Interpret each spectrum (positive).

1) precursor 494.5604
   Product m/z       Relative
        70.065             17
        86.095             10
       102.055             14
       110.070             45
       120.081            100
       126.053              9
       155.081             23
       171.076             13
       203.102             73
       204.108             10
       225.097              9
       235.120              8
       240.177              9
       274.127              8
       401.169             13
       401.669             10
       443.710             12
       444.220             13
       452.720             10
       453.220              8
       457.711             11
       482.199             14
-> Low-mass fragments fit 171.076 C7H11N2O3+, 155.081 C7H11N2O2+, 102.055 C4H8NO2+, 70.065 C4H8N+. No formula scored well. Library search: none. RT = 214 s

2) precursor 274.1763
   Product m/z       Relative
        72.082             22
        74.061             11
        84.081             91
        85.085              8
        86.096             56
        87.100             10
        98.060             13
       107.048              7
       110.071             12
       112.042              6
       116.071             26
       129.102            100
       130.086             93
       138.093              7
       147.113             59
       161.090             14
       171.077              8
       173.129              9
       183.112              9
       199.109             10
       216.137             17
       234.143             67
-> Ion C12H24N3O4+, likely [M+H]+ of C12H23N3O4; structure open. Estimated probability 0.76. RT = 27 s

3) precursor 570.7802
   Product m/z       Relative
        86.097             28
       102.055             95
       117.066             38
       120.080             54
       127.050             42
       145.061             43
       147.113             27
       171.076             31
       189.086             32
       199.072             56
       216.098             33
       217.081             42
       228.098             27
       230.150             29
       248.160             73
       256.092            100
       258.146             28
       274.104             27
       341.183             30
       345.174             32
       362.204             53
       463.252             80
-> Low-mass fragments fit 145.061 C5H9N2O3+, 127.050 C5H7N2O2+, 120.080 C8H10N+, 117.066 C4H9N2O2+, 102.055 C4H8NO2+. No formula scored well. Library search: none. RT = 204 s

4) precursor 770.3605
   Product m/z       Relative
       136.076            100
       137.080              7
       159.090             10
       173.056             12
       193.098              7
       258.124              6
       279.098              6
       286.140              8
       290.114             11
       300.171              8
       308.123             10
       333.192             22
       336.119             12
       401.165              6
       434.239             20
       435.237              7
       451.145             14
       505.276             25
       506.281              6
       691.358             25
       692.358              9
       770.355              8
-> Low-mass fragments fit 173.056 C6H9N2O4+, 136.076 C8H10NO+. No formula scored well. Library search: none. RT = 272 s

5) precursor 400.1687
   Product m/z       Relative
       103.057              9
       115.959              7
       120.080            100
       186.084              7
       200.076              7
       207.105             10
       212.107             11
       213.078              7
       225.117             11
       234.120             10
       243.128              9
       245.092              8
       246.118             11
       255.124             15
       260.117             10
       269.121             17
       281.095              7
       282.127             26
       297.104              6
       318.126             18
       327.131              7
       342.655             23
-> [M+H]+ of C21H25N3O3S; best candidate, uncertain: Quetiapine Sulfoxide, [O-][S+]1c2ccccc2N=C(N2CCN(CCOCCO)CC2)c2ccccc21. A better scan would help confirm this. Estimated probability 0.62. RT = 248 s.
Chance of each structure for C21H25N3O3S [M+H]+: Quetiapine Sulfoxide, [O-][S+]1c2ccccc2N=C(N2CCN(CCOCCO)CC2)c2ccccc21: 0.62; other: 0.38

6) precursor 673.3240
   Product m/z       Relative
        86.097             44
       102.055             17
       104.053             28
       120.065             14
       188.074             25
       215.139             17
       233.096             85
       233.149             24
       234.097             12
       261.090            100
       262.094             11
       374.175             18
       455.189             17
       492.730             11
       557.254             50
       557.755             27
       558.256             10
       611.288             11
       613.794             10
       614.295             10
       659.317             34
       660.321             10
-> Low-mass fragments fit 120.065 C4H10NO3+, 102.055 C4H8NO2+, 86.097 C5H12N+. No formula scored well. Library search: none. RT = 215 s

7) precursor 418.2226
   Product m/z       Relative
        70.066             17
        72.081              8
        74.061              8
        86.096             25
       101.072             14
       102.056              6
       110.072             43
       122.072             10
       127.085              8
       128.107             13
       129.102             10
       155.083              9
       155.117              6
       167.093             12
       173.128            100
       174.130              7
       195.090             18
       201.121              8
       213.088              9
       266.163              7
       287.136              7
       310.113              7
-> Low-mass fragments fit 173.128 C8H17N2O2+, 167.093 C7H11N4O+, 128.107 C7H14NO+, 86.096 C5H12N+, 72.081 C4H10N+. No formula scored well. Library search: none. RT = 189 s

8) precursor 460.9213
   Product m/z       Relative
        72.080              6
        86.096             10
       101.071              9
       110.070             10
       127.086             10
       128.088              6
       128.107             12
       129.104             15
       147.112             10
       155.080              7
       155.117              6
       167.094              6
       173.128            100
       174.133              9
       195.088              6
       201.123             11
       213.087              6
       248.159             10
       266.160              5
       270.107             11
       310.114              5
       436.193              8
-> Low-mass fragments fit 173.128 C8H17N2O2+, 147.112 C6H15N2O2+, 128.107 C7H14NO+, 101.071 C4H9N2O+, 86.096 C5H12N+. No formula scored well. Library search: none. RT = 188 s

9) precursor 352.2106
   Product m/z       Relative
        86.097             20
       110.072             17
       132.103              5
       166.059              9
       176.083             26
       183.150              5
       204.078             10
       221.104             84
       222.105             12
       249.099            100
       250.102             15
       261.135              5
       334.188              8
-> Low-mass fragments fit 110.072 C5H8N3+, 86.097 C5H12N+. Tentative formulas, best first: C19H30NO5+ (score 0.13, explains 51%). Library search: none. RT = 271 s

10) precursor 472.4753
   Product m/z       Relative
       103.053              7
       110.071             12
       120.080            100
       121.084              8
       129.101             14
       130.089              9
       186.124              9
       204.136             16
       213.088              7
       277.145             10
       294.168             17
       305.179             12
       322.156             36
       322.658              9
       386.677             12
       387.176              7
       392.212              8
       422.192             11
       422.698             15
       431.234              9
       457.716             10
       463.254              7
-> Low-mass fragments fit 120.080 C8H10N+, 110.071 C5H8N3+. No formula scored well. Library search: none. RT = 262 s

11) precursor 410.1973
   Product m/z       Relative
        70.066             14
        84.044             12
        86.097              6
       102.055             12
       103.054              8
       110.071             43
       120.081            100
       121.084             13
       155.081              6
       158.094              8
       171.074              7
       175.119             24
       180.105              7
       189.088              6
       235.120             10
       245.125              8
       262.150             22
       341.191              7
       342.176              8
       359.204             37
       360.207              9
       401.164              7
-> Low-mass fragments fit 120.081 C8H10N+, 110.071 C5H8N3+, 103.054 C8H7+, 102.055 C4H8NO2+, 84.044 C4H6NO+. No formula scored well. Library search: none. RT = 209 s

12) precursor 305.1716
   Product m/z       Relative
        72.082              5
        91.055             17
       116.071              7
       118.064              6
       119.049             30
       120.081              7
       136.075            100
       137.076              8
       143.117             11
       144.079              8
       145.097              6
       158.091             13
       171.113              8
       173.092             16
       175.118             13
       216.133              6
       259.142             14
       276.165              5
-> Low-mass fragments fit 173.092 C7H13N2O3+, 171.113 C8H15N2O2+, 118.064 C8H8N+, 116.071 C5H10NO2+, 91.055 C7H7+. Tentative formulas, best first: C13H25N2O6+ (score 0.19, explains 69%). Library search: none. RT = 34 s

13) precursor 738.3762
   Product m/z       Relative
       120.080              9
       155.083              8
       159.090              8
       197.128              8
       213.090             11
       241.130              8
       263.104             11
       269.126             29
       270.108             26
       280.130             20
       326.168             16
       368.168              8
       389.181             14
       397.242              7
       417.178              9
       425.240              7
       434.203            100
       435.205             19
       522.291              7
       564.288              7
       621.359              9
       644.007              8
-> No formula scored well. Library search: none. RT = 258 s

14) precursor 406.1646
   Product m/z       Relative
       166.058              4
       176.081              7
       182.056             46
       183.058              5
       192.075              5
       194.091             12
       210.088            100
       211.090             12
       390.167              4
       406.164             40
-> Best ion formula, uncertain: C19H25ClN5O3+. Estimated probability 0.57. RT = 228 s

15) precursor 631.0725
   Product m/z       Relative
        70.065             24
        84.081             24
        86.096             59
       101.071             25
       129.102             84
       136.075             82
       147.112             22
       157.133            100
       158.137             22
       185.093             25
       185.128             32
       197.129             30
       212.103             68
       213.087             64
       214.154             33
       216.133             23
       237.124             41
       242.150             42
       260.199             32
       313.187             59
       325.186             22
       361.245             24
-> Low-mass fragments fit 129.102 C6H13N2O+, 101.071 C4H9N2O+, 86.096 C5H12N+, 84.081 C5H10N+, 70.065 C4H8N+. No formula scored well. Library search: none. RT = 244 s

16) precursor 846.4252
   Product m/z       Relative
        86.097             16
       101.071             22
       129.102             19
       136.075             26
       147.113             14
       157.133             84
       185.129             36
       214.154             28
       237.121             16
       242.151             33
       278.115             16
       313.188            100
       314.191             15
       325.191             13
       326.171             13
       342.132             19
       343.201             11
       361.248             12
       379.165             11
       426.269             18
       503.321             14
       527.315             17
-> Low-mass fragments fit 157.133 C8H17N2O+, 147.113 C6H15N2O2+, 129.102 C6H13N2O+, 101.071 C4H9N2O+, 86.097 C5H12N+. No formula scored well. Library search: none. RT = 233 s

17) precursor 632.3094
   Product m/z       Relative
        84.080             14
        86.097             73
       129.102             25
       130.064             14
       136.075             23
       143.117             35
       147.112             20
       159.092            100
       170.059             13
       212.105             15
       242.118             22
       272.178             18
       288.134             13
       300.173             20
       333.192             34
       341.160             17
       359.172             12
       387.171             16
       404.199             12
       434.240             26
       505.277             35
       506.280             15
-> Low-mass fragments fit 159.092 C10H11N2+, 147.112 C6H15N2O2+, 136.075 C8H10NO+, 129.102 C6H13N2O+, 86.097 C5H12N+. No formula scored well. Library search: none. RT = 264 s

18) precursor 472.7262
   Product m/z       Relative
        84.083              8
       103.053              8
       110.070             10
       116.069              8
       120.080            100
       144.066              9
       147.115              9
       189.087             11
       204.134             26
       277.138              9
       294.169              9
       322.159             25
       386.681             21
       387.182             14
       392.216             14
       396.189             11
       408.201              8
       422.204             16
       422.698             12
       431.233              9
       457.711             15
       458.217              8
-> Low-mass fragments fit 120.080 C8H10N+. No formula scored well. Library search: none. RT = 262 s

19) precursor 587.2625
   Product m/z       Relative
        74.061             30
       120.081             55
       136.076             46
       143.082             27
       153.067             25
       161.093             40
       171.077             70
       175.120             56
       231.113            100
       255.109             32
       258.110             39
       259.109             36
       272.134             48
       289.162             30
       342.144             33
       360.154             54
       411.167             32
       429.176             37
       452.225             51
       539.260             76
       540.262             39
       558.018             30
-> Low-mass fragments fit 143.082 C6H11N2O2+, 136.076 C8H10NO+, 74.061 C3H8NO+. No formula scored well. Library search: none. RT = 212 s

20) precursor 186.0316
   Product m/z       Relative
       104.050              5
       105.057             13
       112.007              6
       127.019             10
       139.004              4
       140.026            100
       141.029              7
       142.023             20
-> Mass differences fit CH2O2 to 140.026. [M+H]+ of C8H8ClNO2; best candidate, uncertain: 2-(4-chloroanilino)acetic acid, O=C(O)CNc1ccc(Cl)cc1. Class: Carboxylic acids and derivatives. Estimated probability 0.67. RT = 275 s.
Chance of each structure for C8H8ClNO2 [M+H]+: 2-(4-chloroanilino)acetic acid, O=C(O)CNc1ccc(Cl)cc1: 0.67; other: 0.33

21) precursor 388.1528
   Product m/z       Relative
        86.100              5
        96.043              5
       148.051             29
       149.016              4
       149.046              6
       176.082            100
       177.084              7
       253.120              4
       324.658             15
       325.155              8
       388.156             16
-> Tentatively 4'-hydroxytrazodone, O=c1n(CCCN2CCN(c3ccc(O)c(Cl)c3)CC2)nc2ccccn12 or a related isomer (C19H22ClN5O2, [M+H]+). Class: Diazinanes. Estimated probability 0.52. RT = 219 s.
Chance of each structure for C19H22ClN5O2 [M+H]+: 4'-hydroxytrazodone, O=c1n(CCCN2CCN(c3ccc(O)c(Cl)c3)CC2)nc2ccccn12: 0.36; O=c1n(CCC[N+]2([O-])CCN(c3cccc(Cl)c3)CC2)nc2ccccn12: 0.04; other: 0.60

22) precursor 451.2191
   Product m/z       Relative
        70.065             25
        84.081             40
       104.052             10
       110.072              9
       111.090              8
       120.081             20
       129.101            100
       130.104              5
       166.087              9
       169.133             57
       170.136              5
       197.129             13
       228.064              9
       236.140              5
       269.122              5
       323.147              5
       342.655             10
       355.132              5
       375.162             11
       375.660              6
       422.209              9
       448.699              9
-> Low-mass fragments fit 169.133 C9H17N2O+, 166.087 C9H12NO2+, 120.081 C8H10N+, 84.081 C5H10N+, 70.065 C4H8N+. No formula scored well. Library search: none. RT = 260 s

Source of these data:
Organism: Homo sapiens
Acquired on: maXis
Study design: Human plasma from a cohort with HIV, AIDS and depression, plus healthy participants, was profiled to test a low-biomass untargeted metabolomics protocol. Groups are defined by health status, and extraction blanks are included.
Sample metadata: method: C18 reverse phase, positive ESI, Bruker maXis Impact HD; material: blood plasma; clinical group: depression; extract: ethanol-water (9:1)
Project: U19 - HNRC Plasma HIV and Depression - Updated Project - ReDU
